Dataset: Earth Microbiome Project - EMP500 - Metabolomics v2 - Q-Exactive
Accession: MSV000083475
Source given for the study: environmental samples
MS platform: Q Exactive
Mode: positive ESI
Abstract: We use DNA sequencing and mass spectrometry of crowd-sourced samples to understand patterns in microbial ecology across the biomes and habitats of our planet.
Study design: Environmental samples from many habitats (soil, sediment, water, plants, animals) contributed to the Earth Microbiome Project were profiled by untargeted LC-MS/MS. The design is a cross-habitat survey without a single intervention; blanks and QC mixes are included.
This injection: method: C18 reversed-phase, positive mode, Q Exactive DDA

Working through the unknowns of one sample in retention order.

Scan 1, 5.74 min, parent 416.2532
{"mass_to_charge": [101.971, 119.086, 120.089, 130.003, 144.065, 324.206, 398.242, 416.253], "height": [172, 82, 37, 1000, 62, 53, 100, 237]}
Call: Fragments with one fitting formula: 144.065 C6H10NO3+, 119.086 C9H11+. Formula candidates: C19H40NNaO5P+ (95% of fragment height). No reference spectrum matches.

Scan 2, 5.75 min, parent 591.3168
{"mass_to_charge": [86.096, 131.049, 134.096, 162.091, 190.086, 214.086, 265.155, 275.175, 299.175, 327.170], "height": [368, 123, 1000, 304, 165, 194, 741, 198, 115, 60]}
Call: Fragments with one fitting formula: 134.096 C9H12N+, 86.096 C5H12N+. Often a marker: 86.096 (leucine or isoleucine immonium); isomers are possible. Formula candidates: C33H43N4O6+ (100% of fragment height). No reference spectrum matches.

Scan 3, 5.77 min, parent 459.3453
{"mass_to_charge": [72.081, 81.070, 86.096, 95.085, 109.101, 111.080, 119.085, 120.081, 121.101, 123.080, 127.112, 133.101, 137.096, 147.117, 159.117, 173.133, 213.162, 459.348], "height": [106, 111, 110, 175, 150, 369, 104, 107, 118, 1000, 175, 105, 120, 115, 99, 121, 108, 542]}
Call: Fragments with one fitting formula: 173.133 C13H17+, 159.117 C12H15+, 147.117 C11H15+, 137.096 C9H13O+, 133.101 C10H13+, 127.112 C8H15O+, 123.080 C8H11O+, 121.101 C9H13+, 120.081 C8H10N+, 119.085 C9H11+, 111.080 C7H11O+, 109.101 C8H13+, 95.085 C7H11+, 86.096 C5H12N+, 81.070 C6H9+, 72.081 C4H10N+. No confident formula. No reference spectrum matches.

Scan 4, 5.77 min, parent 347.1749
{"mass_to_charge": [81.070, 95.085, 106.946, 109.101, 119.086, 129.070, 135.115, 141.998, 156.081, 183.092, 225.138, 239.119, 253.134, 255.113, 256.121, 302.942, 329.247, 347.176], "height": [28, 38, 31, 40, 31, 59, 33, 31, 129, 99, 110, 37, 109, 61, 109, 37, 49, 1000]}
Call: Formula candidates: C22H23N2O2+ (71% of fragment height). If right, neutral C22H22N2O2, [M+H]+. Assuming C22H23N2O2+: fragments: 255.113 C15H15N2O2+, 253.134 C16H17N2O+, 239.119 C15H15N2O+, 225.138 C15H17N2+, 183.092 C12H11N2+, 156.081 C11H10N+, 129.070 C10H9+, 119.086 C9H11+, 109.101 C8H13+, 95.085 C7H11+, 81.070 C6H9+. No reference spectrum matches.

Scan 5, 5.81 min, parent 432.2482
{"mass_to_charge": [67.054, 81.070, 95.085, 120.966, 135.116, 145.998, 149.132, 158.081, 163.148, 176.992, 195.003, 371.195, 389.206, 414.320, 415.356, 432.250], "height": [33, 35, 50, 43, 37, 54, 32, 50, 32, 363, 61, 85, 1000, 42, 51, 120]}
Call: Probably LPE O-14:1, C19H40NO6P, as [M+Na]+. Confidence 0.85.
Fragment ions: 432.250 = C19H40NNaO6P+ precursor | 389.206 = C17H35NaO6P+ loss of C2H5N | 371.195 = C17H33NaO5P+ loss of C2H7NO | 195.003 = C3H9NaO6P+ | 176.992 = C3H7NaO5P+ | 158.081 = C7H12NO3+ | 145.998 = C2H6NNaO3P+ | 95.085 = C7H11+

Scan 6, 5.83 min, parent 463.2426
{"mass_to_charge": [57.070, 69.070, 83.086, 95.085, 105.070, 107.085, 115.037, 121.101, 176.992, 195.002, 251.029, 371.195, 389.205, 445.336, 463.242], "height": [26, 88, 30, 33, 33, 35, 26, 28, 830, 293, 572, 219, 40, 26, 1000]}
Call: A weak lead: LPG O-14:1, C20H41O8P, [M+Na]+. Confidence 0.60.
Fragment ions: 463.242 = C20H41NaO8P+ precursor | 389.205 = C17H35NaO6P+ loss of C3H6O2 | 371.195 = C17H33NaO5P+ loss of C3H8O3 | 251.029 = C6H13NaO7P+ | 195.002 = C3H9NaO6P+ | 176.992 = C3H7NaO5P+ | 107.085 = C8H11+ | 105.070 = C8H9+ | 95.085 = C7H11+ | 69.070 = C5H9+

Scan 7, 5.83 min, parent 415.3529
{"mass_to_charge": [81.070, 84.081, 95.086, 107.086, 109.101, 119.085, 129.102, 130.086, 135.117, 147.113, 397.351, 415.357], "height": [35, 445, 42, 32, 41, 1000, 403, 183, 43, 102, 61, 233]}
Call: Ion C23H47N2O4+, likely [M+H]+ of C23H46N2O4; structure open. Class: Carboxylic acids and derivatives. Confidence 0.96.
Fragment ions: 415.357 = C23H47N2O4+ precursor | 147.113 = C6H15N2O2+ | 135.117 = C10H15+ | 130.086 = C6H12NO2+ | 129.102 = C6H13N2O+ | 119.085 = C9H11+ | 109.101 = C8H13+ | 95.086 = C7H11+ | 84.081 = C5H10N+
Structure candidates for C23H46N2O4 [M+H]+, most likely first: 0.30 CCCCCCCCCCCCCCC(O)CC(=O)NC(CCCCN)C(=O)O | 0.70 other

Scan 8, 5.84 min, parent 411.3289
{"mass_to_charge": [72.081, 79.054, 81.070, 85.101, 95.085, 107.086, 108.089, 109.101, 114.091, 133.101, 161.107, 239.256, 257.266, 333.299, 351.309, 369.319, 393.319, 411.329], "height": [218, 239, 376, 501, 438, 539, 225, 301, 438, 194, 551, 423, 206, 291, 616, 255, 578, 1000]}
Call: Neutral losses: H2O to 393.319, C2H2O to 369.319, C2H4O2 to 351.309. Fragments with one fitting formula: 161.107 C10H13N2+, 133.101 C10H13+, 114.091 C6H12NO+, 109.101 C8H13+, 107.086 C8H11+, 95.085 C7H11+, 85.101 C6H13+, 81.070 C6H9+, 79.054 C6H7+, 72.081 C4H10N+. No confident formula. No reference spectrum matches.

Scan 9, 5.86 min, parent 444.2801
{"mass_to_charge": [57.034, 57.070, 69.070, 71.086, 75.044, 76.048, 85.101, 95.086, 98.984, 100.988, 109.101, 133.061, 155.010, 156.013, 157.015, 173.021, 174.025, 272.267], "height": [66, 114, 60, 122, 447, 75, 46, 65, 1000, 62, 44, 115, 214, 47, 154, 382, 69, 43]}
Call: Tentative composition C25H40NaO5+. The selected precursor is its M+1 isotope peak. Confidence 0.55.

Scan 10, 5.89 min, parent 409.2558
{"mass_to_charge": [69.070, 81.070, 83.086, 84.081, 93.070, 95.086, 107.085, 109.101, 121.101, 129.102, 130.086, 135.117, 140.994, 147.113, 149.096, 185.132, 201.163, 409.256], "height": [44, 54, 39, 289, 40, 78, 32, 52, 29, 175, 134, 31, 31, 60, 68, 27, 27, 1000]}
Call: Fragments with one fitting formula: 149.096 C10H13O+, 147.113 C6H15N2O2+, 135.117 C10H15+, 130.086 C6H12NO2+, 129.102 C6H13N2O+, 121.101 C9H13+, 109.101 C8H13+, 107.085 C8H11+, 95.086 C7H11+, 93.070 C7H9+, 84.081 C5H10N+, 83.086 C6H11+, 81.070 C6H9+, 69.070 C5H9+. Often a marker: 84.081 (lysine or pipecolate immonium); isomers are possible. Formula candidates: C19H33N6O4+ (86% of fragment height). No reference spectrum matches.

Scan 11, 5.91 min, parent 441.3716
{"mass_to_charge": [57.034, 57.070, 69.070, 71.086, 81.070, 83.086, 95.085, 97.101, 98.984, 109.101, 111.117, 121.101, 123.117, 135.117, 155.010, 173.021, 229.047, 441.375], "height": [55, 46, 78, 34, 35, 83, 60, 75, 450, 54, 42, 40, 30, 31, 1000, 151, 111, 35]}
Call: Ion formula C30H49O2+; adduct and structure open. This scan alone may not settle the call. Some main peaks are unassigned, so the spectrum may be mixed.

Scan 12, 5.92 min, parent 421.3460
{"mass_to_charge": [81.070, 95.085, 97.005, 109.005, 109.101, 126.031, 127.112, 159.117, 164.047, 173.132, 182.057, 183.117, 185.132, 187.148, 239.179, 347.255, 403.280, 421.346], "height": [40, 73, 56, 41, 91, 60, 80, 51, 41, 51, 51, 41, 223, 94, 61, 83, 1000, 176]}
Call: Tentative composition C30H45O+. Some main peaks are unassigned, so the spectrum may be mixed.

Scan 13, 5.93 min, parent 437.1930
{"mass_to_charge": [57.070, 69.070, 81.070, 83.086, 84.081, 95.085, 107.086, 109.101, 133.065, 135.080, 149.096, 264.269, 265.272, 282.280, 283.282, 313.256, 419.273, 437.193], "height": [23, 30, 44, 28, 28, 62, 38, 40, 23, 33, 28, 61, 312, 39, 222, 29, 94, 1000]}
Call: Tentative composition C21H34KO7+. This scan alone may not settle the call.

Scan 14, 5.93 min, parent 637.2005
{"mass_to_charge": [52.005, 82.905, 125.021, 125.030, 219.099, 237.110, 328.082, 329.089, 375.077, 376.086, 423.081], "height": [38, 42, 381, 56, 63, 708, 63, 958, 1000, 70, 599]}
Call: Formula candidates: C30H34N2NaO12+ (92% of fragment height). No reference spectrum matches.

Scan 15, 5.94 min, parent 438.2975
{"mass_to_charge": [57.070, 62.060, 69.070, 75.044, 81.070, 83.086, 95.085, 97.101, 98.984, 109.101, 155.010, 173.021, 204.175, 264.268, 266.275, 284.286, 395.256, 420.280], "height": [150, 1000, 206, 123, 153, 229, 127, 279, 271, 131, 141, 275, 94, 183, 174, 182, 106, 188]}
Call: Ion C21H45NO6P+, likely [M+H]+ of C21H44NO6P; structure open. Class: Glycerophospholipids. Confidence 0.94.
Fragment ions: 395.256 = C19H40O6P+ loss of C2H5N | 264.268 = C18H34N+ | 204.175 = C14H22N+ | 173.021 = C3H10O6P+ | 155.010 = C3H8O5P+ | 109.101 = C8H13+ | 98.984 = H4O4P+ | 97.101 = C7H13+ | 95.085 = C7H11+ | 83.086 = C6H11+ | 81.070 = C6H9+ | 75.044 = C3H7O2+ | 69.070 = C5H9+ | 62.060 = C2H8NO+ | 57.070 = C4H9+

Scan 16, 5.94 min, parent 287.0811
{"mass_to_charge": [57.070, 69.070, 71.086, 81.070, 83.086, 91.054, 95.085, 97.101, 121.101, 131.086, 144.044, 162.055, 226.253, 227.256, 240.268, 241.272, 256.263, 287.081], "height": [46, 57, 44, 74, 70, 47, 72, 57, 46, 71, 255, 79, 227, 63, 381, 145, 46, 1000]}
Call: The ion at 144.044 would be the monomer if this is a proton-bound dimer. Fragments with one fitting formula: 131.086 C10H11+, 121.101 C9H13+, 97.101 C7H13+, 95.085 C7H11+, 91.054 C7H7+, 83.086 C6H11+, 81.070 C6H9+, 71.086 C5H11+, 69.070 C5H9+, 57.070 C4H9+. No confident formula. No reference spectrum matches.

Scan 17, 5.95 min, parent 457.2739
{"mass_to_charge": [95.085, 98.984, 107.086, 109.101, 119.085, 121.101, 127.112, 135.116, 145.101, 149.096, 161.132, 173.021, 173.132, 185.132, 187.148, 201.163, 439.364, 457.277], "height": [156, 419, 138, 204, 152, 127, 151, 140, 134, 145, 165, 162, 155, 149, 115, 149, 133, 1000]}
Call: Fragments with one fitting formula: 173.132 C13H17+, 161.132 C12H17+, 149.096 C10H13O+, 145.101 C11H13+, 135.116 C10H15+, 127.112 C8H15O+, 121.101 C9H13+, 119.085 C9H11+, 109.101 C8H13+, 107.086 C8H11+, 95.085 C7H11+. No confident formula. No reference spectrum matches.

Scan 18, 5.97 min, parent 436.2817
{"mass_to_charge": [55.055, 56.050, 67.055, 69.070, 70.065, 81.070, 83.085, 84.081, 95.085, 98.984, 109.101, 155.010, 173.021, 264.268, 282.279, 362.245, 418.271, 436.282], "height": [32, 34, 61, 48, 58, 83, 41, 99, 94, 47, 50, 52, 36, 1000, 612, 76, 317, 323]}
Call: Probably LPE O-16:2, C21H42NO6P, as [M+H]+. Confidence 0.76.
Fragment ions: 436.282 = C21H43NO6P+ precursor | 418.271 = C21H41NO5P+ loss of H2O | 362.245 = C18H37NO4P+ loss of C3H6O2 | 282.279 = C18H36NO+ | 264.268 = C18H34N+ | 155.010 = C3H8O5P+ | 109.101 = C8H13+ | 98.984 = H4O4P+ | 95.085 = C7H11+ | 84.081 = C5H10N+ | 83.085 = C6H11+ | 81.070 = C6H9+ | 70.065 = C4H8N+ | 69.070 = C5H9+ | 67.055 = C5H7+

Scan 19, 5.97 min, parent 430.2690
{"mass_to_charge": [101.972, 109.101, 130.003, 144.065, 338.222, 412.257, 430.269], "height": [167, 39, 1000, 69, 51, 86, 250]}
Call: Fragments with one fitting formula: 144.065 C6H10NO3+. Formula candidates: C20H42NNaO5P+ (97% of fragment height). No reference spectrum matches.

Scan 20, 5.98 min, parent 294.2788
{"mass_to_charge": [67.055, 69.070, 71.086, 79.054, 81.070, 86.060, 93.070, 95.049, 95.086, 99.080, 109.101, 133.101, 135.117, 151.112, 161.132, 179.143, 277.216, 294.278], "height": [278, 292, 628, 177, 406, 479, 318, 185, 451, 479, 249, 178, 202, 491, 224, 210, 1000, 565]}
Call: Tentative composition C19H36NO+. Another ion of the same compound would help confirm this. Confidence 0.82.
Fragment ions: 294.278 = C19H36NO+ precursor | 179.143 = C12H19O+ | 161.132 = C12H17+ | 151.112 = C10H15O+ | 135.117 = C10H15+ | 133.101 = C10H13+ | 109.101 = C8H13+ | 99.080 = C6H11O+ | 95.086 = C7H11+ | 95.049 = C6H7O+ | 93.070 = C7H9+ | 86.060 = C4H8NO+ | 81.070 = C6H9+ | 79.054 = C6H7+ | 71.086 = C5H11+ | 69.070 = C5H9+ | 67.055 = C5H7+

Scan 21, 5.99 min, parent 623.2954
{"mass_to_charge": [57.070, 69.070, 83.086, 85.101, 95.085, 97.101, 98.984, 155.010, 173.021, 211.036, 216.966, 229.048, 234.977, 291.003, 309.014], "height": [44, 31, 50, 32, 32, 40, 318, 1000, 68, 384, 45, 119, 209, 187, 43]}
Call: Formula candidates: C30H49NaO10P+ (95% of fragment height); C25H53O13P2+ (95% of fragment height). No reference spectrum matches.

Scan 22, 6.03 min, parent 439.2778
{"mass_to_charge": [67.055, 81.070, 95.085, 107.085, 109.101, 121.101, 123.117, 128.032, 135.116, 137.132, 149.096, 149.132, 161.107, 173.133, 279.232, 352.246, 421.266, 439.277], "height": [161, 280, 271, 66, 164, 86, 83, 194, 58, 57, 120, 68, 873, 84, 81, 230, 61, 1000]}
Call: Tentative composition C21H40N2NaO6+. This scan alone may not settle the call. Confidence 0.82.
Fragment ions: 439.277 = C21H40N2NaO6+ precursor | 421.266 = C21H38N2NaO5+ loss of H2O | 352.246 = C18H35NNaO4+ loss of C3H5NO2 | 279.232 = C18H31O2+ | 173.133 = C13H17+ | 161.107 = C10H13N2+ | 149.132 = C11H17+ | 149.096 = C10H13O+ | 137.132 = C10H17+ | 135.116 = C10H15+ | 128.032 = C3H7NNaO3+ | 123.117 = C9H15+ | 121.101 = C9H13+ | 109.101 = C8H13+ | 107.085 = C8H11+ | 95.085 = C7H11+ | 81.070 = C6H9+ | 67.055 = C5H7+

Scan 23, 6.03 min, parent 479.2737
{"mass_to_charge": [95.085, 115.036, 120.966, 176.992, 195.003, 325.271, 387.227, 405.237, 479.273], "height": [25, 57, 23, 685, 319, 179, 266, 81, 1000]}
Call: Tentative composition C21H45NaO8P+. Another ion of the same compound would help confirm this. Confidence 0.71.
Fragment ions: 479.273 = C21H45NaO8P+ precursor | 405.237 = C18H39NaO6P+ loss of C3H6O2 | 387.227 = C18H37NaO5P+ loss of C3H8O3 | 325.271 = C18H38NaO3+ | 195.003 = C3H9NaO6P+ | 176.992 = C3H7NaO5P+ | 115.036 = C3H8NaO3+

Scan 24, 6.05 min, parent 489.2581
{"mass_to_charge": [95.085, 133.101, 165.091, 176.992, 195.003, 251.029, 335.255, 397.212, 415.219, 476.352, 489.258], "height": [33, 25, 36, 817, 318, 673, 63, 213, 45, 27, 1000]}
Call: A weak lead: LPG O-16:2, C22H43O8P, [M+Na]+. Confidence 0.52.
Fragment ions: 489.258 = C22H43NaO8P+ precursor | 397.212 = C19H35NaO5P+ loss of C3H8O3 | 335.255 = C19H36NaO3+ | 251.029 = C6H13NaO7P+ | 195.003 = C3H9NaO6P+ | 176.992 = C3H7NaO5P+ | 165.091 = C10H13O2+ | 95.085 = C7H11+

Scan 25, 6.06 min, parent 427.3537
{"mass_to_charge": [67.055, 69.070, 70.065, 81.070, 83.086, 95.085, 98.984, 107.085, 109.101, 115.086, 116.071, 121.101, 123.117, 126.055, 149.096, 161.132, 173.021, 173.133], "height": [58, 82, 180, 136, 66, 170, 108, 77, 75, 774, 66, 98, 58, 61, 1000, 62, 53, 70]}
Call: Ion C24H47N2O4+, likely [M+H]+ of C24H46N2O4; structure open. Class: Carboxylic acids and derivatives. This scan alone may not settle the call. Confidence 0.75.
Fragment ions: 173.133 = C13H17+ | 161.132 = C12H17+ | 149.096 = C10H13O+ | 126.055 = C6H8NO2+ | 123.117 = C9H15+ | 121.101 = C9H13+ | 116.071 = C5H10NO2+ | 115.086 = C5H11N2O+ | 109.101 = C8H13+ | 107.085 = C8H11+ | 95.085 = C7H11+ | 83.086 = C6H11+ | 81.070 = C6H9+ | 70.065 = C4H8N+ | 69.070 = C5H9+ | 67.055 = C5H7+
